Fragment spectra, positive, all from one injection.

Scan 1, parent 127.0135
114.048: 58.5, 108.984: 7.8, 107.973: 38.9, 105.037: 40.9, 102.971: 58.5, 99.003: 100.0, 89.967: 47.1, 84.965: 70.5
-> Likely inorganic or metal-containing ion. This scan alone may not settle the call. Estimated probability 0.60. Elutes at 4.1 min.

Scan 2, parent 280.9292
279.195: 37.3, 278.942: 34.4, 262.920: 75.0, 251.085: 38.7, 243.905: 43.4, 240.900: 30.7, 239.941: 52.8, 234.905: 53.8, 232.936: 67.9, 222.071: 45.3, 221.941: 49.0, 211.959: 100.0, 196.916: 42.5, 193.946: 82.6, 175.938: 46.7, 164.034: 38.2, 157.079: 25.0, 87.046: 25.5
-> Neutral losses: H2O to 262.920. No confident formula. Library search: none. Elutes at 4.1 min.

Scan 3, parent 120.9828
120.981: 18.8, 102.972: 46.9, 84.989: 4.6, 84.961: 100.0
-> Likely inorganic or metal-containing ion. This scan alone may not settle the call. Estimated probability 0.73. Elutes at 4.1 min.

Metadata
Species: Homo sapiens
Mass spectrometer: maXis
Clinical group: healthy
Extract: ethanol-water 1:1
Material: facial skin swab
Method: C18 reverse phase, ESI positive, maXis
Study: Shiseido skin samples
